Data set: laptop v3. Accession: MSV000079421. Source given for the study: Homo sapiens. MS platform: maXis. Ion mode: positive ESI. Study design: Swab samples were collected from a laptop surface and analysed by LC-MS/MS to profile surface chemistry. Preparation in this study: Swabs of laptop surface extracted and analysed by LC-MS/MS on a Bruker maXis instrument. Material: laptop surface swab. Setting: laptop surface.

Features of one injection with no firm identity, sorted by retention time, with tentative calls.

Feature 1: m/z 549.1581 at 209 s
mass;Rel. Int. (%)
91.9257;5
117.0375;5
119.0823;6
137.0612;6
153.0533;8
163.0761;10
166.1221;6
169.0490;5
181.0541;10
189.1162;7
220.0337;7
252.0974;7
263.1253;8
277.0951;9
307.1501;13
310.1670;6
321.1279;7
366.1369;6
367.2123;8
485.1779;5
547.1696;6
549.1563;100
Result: Tentative composition C24H30NaO13+. This scan alone may not settle the call.

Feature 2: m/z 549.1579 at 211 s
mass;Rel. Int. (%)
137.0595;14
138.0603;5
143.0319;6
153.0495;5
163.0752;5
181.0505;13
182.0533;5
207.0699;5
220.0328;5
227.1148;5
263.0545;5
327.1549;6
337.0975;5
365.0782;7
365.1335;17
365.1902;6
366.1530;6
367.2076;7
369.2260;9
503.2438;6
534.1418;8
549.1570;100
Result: Tentative composition C24H30NaO13+. This scan alone may not settle the call.

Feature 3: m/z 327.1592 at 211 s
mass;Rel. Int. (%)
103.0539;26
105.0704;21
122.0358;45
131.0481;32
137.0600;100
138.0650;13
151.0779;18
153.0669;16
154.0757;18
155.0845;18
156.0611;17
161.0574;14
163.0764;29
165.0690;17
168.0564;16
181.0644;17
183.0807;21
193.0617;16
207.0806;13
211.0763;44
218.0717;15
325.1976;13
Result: Likely formula C20H22O4 ([M+H]+, ion C20H23O4+). (p = 0.78).
Assigned peaks: 211.0763: C14H11O2+; 207.0806: C15H11O+; 183.0807: C13H11O+; 181.0644: C13H9O+; 168.0564: C12H8O+•; 165.0690: C13H9+; 155.0845: C12H11+; 137.0600: C8H9O2+; 131.0481: C9H7O+; 122.0358: C7H6O2+•; 105.0704: C8H9+; 103.0539: C8H7+

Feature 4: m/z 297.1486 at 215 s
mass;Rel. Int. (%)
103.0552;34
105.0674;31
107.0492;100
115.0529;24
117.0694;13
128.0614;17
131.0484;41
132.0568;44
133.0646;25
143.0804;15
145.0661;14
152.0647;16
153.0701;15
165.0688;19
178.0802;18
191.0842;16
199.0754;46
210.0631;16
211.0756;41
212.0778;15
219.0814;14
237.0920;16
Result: Likely formula C19H20O3 ([M+H]+, ion C19H21O3+). (p = 0.89).
Structure candidates for C19H20O3 [M+H]+, most likely first: acerogenin C, O=C1CCCCc2ccc(O)c(c2)Oc2ccc(cc2)CC1 0.15; Acerogenin L, O=C1CCCCc2ccc(cc2)Oc2cc(ccc2O)CC1 0.11; something else 0.74
Assigned peaks: 237.0920: C16H13O2+ loss of C3H8O; 219.0814: C16H11O+ loss of C3H10O2; 211.0756: C14H11O2+ loss of C5H10O; 199.0754: C13H11O2+ loss of C6H10O; 191.0842: C15H11+; 165.0688: C13H9+; 153.0701: C12H9+; 133.0646: C9H9O+; 132.0568: C9H8O+•; 131.0484: C9H7O+; 128.0614: C10H8+•; 117.0694: C9H9+; 107.0492: C7H7O+

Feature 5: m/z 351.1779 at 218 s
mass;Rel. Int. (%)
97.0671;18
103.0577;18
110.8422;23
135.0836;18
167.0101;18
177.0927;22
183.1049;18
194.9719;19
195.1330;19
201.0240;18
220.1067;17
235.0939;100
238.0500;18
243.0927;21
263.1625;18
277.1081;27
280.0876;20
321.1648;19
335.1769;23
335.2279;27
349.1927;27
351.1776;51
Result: Tentative composition C17H28NaO6+. This scan alone may not settle the call.

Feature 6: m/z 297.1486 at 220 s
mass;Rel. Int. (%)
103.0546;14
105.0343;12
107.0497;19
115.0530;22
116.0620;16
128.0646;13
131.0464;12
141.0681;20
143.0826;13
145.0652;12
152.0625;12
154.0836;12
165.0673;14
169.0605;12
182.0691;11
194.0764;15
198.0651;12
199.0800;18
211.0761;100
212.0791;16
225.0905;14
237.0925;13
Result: Likely formula C19H20O3 ([M+H]+, ion C19H21O3+).

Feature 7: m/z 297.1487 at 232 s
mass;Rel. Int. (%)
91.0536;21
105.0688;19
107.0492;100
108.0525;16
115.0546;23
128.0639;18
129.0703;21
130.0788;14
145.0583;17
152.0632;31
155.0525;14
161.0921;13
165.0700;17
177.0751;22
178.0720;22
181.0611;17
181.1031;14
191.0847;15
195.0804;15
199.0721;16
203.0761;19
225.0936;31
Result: Tentative composition C19H21O3+.

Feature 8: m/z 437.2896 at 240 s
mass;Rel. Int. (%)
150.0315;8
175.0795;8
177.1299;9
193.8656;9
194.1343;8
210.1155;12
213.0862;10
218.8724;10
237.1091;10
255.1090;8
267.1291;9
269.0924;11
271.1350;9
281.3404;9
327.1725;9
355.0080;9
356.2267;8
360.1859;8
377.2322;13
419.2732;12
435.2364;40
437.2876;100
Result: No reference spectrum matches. Formula: undetermined.

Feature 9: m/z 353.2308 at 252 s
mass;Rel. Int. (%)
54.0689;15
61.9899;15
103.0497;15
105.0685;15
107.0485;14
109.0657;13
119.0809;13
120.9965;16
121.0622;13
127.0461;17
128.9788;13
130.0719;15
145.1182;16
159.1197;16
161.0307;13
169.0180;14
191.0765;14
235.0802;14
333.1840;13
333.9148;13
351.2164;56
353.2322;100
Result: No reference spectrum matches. Formula: undetermined. By mass alone: 119.0809 C4H11N2O2+, 109.0657 C7H9O+, 103.0497 C3H7N2O2+.

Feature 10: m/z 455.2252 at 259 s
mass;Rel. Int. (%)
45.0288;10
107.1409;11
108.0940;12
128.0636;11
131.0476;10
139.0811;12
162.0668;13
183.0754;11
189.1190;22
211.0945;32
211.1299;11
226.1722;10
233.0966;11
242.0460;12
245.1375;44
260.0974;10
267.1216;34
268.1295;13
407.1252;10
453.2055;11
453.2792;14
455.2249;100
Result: Tentative composition C21H36NaO9+. This scan alone may not settle the call.

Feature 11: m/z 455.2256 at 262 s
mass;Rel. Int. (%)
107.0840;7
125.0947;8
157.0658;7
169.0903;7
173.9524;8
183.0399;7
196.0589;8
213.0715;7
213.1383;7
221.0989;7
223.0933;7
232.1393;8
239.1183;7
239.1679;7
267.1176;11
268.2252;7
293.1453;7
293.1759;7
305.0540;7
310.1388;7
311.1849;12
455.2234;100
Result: Tentative composition C21H36NaO9+. This scan alone may not settle the call.

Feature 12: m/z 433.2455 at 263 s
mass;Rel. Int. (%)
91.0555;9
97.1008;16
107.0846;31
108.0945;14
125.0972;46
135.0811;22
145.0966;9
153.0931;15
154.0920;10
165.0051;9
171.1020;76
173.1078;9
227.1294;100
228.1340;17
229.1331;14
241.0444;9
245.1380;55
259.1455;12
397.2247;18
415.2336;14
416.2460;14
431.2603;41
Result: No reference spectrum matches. Formula: undetermined. Losses from the precursor: H2O to 415.2336, 2 H2O to 397.2247. By mass alone: 171.1020 C9H15O3+, 145.0966 C6H13N2O2+, 135.0811 C9H11O+, 97.1008 C7H13+.

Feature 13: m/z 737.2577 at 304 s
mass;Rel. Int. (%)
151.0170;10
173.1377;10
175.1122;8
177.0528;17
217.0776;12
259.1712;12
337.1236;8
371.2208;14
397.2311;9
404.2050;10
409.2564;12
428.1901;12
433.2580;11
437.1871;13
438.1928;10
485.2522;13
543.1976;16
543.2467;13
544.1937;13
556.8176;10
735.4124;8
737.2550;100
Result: Tentative composition C40H42NaO12+. This scan alone may not settle the call.

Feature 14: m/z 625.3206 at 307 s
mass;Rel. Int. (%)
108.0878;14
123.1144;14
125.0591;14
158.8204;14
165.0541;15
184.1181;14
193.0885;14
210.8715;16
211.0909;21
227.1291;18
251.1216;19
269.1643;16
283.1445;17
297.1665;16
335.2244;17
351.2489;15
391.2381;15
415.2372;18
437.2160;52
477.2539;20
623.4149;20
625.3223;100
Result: Tentative composition C30H50NaO12+. This scan alone may not settle the call.

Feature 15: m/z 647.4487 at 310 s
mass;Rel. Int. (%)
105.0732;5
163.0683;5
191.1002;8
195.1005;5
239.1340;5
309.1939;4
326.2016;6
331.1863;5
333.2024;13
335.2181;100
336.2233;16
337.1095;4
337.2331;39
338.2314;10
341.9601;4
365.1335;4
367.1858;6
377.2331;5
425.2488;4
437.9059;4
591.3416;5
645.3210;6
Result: Tentative composition C36H64NaO8+. (p = 0.78).
Assigned peaks: 425.2488: C21H38NaO7+; 377.2331: C22H33O5+; 337.2331: C18H34NaO4+; 335.2181: C18H32NaO4+; 333.2024: C18H30NaO4+; 331.1863: C18H28NaO4+; 195.1005: C11H15O3+

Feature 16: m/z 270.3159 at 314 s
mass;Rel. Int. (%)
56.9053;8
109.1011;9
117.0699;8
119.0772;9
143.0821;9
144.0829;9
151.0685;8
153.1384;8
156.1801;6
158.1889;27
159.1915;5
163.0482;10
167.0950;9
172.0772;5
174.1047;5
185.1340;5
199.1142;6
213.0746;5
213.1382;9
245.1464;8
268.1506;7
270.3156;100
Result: Tentative composition C18H40N+.

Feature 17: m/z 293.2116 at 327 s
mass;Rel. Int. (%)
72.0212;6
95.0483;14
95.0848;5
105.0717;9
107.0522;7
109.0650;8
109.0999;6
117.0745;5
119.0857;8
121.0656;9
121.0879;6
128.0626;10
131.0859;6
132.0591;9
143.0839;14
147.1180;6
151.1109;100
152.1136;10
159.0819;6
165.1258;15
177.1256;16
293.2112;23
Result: Tentative composition C18H29O3+. This scan alone may not settle the call. (p = 0.81).
Assigned peaks: 293.2112: precursor; 151.1109: C10H15O+; 131.0859: C10H11+; 128.0626: C10H8+•; 121.0656: C8H9O+; 119.0857: C9H11+; 109.0650: C7H9O+; 95.0848: C7H11+; 95.0483: C6H7O+

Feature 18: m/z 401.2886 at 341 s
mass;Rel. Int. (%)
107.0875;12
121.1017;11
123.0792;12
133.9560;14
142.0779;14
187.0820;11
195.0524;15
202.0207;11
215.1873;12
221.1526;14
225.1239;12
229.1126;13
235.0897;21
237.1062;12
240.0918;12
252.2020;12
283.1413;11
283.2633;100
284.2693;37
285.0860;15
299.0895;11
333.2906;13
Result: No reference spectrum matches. Formula: undetermined. By mass alone: 121.1017 C9H13+.

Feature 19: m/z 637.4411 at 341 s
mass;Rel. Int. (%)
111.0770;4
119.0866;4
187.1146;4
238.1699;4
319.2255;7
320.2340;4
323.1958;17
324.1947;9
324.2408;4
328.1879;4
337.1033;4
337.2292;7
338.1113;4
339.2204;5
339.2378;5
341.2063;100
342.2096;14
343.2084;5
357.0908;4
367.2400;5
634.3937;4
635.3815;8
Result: Tentative composition C35H61N2O8+. (p = 0.54).
Assigned peaks: 341.2063: C17H29N2O5+; 339.2378: C16H35O7+; 337.2292: C22H29N2O+; 337.1033: C15H17N2O7+; 324.1947: C21H26NO2+; 323.1958: C17H27N2O4+; 319.2255: C20H31O3+

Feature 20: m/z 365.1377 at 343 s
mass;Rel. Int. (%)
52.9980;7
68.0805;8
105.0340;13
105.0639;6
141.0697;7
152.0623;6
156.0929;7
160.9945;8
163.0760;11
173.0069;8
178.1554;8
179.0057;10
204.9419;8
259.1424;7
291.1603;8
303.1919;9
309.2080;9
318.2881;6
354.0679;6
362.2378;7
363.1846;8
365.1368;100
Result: Tentative composition C20H22NaO5+. Another ion of the same compound would help confirm this.

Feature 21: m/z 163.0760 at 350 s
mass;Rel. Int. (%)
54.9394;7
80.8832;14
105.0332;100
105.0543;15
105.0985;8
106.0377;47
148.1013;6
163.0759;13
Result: Likely formula C10H10O2 ([M+H]+, ion C10H11O2+). (p = 0.78).
Structure candidates for C10H10O2 [M+H]+, most likely first: Benzoylacetone, CC(=O)CC(=O)c1ccccc1 0.41; Allyl benzoate, C=CCOC(=O)c1ccccc1 0.05; 1-(7-methoxycyclohepta-1,3,4,6-tetraen-1-yl)ethanone, COC1=CC=C=CC=C1C(C)=O 0.05; something else 0.49
Assigned peaks: 163.0759: precursor; 105.0332: C7H5O+ loss of C3H6O

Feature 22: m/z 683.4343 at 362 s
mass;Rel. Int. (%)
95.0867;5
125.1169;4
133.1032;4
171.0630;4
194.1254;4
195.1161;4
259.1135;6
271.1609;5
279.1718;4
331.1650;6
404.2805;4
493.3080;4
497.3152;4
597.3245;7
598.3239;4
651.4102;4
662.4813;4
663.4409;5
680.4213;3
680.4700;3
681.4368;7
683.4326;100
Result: Tentative composition C37H63O11+. This scan alone may not settle the call.
